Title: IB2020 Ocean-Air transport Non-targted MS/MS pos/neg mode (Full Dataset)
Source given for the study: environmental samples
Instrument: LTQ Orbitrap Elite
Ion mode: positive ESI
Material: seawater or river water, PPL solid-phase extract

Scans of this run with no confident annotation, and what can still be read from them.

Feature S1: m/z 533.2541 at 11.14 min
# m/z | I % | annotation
57.9590 | 1.1 | 
69.0445 | 0.9 | C3H5N2+
69.0692 | 1.2 | C5H9+
81.8718 | 0.9 | 
88.0155 | 1.1 | 
95.0846 | 2.2 | C7H11+
104.0915 | 1.0 | 
114.0417 | 1.0 | 
145.0996 | 1.0 | 
146.0092 | 0.9 | 
187.8697 | 0.9 | 
211.7927 | 1.1 | 
373.0977 | 0.9 | 
384.7428 | 1.3 | 
433.4357 | 1.1 | 
477.2249 | 2.1 | 
487.2354 | 1.0 | 
488.2494 | 1.8 | 
489.2619 | 13.2 | C32H33N4O+ (CO2 lost)
505.2560 | 14.9 | 
515.2411 | 11.5 | C33H31N4O2+ (H2O lost)
533.2515 | 100.0 | precursor
Tentative composition C33H33N4O3+. (p = 0.78)

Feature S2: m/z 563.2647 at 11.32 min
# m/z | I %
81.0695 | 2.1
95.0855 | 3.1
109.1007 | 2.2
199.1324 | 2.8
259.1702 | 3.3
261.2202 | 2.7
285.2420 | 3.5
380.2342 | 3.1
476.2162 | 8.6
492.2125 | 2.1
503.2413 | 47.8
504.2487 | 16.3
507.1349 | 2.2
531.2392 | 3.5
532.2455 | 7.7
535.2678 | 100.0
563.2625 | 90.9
Precursor loses CO to 535.2678, C2H4O2 to 503.2413. Tentative formulas, best first: C33H39O8+ (score 0.16, explains 77%); C34H35N4O4+ (score 0.11, explains 77%).

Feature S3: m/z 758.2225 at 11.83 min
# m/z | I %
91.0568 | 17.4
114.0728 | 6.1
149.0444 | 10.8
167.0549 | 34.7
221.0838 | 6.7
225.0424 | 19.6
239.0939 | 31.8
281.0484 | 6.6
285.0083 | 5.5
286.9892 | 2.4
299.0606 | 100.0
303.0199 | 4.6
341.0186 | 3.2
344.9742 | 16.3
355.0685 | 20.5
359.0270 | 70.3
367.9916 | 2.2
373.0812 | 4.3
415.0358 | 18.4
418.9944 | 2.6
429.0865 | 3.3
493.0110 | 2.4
Likely siloxane background ion. (p = 0.95)

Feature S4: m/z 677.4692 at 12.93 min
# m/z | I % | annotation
71.0851 | 2.6 | 
321.1258 | 2.5 | 
327.0753 | 2.2 | 
397.1545 | 12.7 | C23H26O4P+
435.2783 | 3.5 | 
467.2322 | 55.6 | C28H36O4P+
537.3096 | 100.0 | C33H46O4P+
607.3898 | 6.0 | C38H56O4P+ (C5H10 lost)
Tentative composition C43H66O4P+. (p = 0.67).
Ranked candidates for C43H65O4P [M+H]+: CCC(C)(C)c1ccc(OP(=O)(Oc2ccc(C(C)(C)CC)cc2C(C)(C)CC)Oc2ccc(C(C)(C)CC)cc2C(C)(C)CC)cc1 (in silico): 0.17; none of these: 0.83

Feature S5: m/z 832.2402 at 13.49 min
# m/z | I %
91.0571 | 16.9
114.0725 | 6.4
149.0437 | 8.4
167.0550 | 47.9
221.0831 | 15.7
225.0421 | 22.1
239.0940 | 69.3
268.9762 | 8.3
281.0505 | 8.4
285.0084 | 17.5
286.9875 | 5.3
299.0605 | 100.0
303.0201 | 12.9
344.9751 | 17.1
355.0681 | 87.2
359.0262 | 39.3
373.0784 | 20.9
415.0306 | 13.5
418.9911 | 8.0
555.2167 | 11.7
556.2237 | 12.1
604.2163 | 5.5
Likely siloxane background ion. (p = 0.95)

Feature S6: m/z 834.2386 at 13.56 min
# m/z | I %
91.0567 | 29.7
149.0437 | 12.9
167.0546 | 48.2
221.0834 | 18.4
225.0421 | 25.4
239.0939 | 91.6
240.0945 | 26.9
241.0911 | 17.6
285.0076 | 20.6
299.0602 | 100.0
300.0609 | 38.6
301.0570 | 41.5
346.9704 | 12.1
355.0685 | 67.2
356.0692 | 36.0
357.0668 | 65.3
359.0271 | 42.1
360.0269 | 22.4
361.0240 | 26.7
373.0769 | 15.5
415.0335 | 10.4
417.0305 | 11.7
By mass alone: 149.0437 C5H9O5+.

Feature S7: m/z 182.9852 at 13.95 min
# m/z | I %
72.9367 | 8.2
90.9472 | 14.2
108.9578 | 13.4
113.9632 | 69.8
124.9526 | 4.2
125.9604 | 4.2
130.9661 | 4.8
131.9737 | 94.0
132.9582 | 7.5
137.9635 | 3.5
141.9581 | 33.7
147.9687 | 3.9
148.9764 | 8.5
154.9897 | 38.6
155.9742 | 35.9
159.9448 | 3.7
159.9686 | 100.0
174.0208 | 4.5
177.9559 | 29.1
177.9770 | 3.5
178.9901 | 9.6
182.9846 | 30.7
Likely inorganic or metal-containing ion. (p = 0.80)

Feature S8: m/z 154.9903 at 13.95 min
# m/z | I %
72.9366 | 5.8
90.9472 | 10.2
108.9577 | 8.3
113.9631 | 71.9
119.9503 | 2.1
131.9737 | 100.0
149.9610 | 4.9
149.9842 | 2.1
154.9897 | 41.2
Likely inorganic or metal-containing ion. (p = 0.80)

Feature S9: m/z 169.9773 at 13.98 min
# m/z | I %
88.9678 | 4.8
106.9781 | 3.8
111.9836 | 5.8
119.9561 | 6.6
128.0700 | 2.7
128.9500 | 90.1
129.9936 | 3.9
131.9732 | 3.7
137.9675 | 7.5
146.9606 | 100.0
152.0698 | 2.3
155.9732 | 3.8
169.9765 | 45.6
Likely inorganic or metal-containing ion. (p = 0.80)

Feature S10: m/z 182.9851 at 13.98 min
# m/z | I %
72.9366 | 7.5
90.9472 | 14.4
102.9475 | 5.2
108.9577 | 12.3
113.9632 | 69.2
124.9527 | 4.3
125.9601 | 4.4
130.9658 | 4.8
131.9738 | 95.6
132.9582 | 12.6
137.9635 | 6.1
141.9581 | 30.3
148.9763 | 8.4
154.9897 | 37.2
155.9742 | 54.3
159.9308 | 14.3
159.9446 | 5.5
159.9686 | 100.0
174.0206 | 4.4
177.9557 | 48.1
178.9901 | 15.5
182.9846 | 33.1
Likely inorganic or metal-containing ion. (p = 0.80)

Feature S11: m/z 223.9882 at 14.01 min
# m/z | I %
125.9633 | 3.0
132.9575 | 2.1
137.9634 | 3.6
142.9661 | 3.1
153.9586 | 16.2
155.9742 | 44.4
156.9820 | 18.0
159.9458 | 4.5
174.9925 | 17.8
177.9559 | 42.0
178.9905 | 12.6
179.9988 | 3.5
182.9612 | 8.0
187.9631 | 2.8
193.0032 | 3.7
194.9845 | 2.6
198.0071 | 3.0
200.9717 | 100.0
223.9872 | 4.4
Likely inorganic or metal-containing ion. (p = 0.80)

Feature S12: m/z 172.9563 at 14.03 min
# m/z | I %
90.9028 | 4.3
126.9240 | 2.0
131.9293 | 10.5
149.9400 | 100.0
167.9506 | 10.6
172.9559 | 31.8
Likely inorganic or metal-containing ion. (p = 0.80)

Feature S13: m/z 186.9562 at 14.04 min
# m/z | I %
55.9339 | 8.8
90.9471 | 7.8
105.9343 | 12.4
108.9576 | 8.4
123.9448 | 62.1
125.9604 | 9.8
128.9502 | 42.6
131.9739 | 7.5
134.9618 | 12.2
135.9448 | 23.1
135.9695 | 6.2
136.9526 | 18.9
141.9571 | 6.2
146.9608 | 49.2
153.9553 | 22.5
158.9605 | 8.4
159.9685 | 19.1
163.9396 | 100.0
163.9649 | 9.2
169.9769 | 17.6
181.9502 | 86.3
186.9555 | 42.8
Likely inorganic or metal-containing ion. (p = 0.80)

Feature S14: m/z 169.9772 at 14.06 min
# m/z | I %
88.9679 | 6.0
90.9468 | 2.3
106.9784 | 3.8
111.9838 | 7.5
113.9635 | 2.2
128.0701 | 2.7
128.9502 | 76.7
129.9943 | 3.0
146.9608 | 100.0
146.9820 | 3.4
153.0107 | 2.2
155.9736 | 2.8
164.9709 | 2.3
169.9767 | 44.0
Likely inorganic or metal-containing ion. (p = 0.80)

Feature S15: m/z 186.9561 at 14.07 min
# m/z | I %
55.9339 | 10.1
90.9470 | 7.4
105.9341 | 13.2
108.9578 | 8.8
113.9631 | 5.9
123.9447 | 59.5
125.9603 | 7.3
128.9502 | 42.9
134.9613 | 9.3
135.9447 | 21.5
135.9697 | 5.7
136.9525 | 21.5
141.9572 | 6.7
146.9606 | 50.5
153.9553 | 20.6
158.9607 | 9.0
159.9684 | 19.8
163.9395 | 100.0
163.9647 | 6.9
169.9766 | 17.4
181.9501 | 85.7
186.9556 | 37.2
Likely inorganic or metal-containing ion. (p = 0.80)
